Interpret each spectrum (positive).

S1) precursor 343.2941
strong (>30%): 240.231 [C15H30NO+]
medium (5-30%): 149.022 183.174 [C12H23O+] 187.023 241.235
Identity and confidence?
Best ion formula, uncertain: C19H39N2O3+. Class: Carboxylic acids and derivatives. Retention time: 6.9 min.

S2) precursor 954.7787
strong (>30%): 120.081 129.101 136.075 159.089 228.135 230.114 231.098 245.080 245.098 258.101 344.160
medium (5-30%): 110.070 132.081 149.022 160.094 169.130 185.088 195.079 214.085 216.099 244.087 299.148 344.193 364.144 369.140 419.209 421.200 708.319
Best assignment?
By mass alone: 132.081 C9H10N+, 120.081 C8H10N+. Possible markers: 120.081 (phenylalanine immonium). Retention time: 6.9 min.

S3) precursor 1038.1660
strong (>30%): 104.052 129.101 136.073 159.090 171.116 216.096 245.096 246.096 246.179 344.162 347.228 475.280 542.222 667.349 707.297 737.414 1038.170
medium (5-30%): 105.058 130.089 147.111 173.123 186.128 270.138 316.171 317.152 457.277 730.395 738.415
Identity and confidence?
By mass alone: 147.111 C6H15N2O2+. Retention time: 7.0 min.

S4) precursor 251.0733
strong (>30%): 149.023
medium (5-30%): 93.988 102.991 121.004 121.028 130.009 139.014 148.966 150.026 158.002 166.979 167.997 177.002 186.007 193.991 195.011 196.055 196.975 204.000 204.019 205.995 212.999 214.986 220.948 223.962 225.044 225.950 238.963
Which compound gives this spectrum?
Formula candidates: C13H15O3S+ 0.22. Neutral losses: C4H8 to 195.011. Retention time: 6.8 min.

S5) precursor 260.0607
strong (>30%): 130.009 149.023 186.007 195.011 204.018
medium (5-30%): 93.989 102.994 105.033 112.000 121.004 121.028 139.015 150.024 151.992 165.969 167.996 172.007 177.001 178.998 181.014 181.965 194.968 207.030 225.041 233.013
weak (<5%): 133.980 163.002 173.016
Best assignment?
Reads as calcium adduct ion (CaC7H16N4O2S+). Retention time: 6.8 min.

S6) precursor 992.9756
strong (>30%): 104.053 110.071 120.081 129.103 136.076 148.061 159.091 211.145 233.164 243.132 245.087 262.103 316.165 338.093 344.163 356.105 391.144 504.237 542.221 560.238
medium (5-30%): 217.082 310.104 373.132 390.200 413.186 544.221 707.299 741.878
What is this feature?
By mass alone: 136.076 C8H10NO+, 120.081 C8H10N+. Possible markers: 136.076 (tyrosine immonium), 120.081 (phenylalanine immonium). Retention time: 6.9 min.

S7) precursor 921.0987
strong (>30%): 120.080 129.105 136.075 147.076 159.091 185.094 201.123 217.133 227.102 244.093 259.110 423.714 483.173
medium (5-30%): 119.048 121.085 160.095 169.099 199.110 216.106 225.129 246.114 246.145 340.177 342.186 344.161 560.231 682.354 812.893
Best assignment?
By mass alone: 159.091 C10H11N2+, 120.080 C8H10N+. Possible markers: 159.091 (tryptophan immonium), 120.080 (phenylalanine immonium). Retention time: 7.0 min.

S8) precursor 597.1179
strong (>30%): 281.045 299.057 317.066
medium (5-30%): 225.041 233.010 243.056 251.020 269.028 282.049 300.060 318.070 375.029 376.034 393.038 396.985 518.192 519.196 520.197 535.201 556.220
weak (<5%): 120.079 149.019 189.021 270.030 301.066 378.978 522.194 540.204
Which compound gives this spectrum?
Reads as siloxane background ion. This scan alone may not settle the call. Retention time: 6.8 min.

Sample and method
Species: Homo sapiens
MS platform: maXis
Preparation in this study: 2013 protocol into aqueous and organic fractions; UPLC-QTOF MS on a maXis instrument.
Method: aqueous extract, maXis
Material: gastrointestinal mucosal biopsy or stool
Title: Human dataset
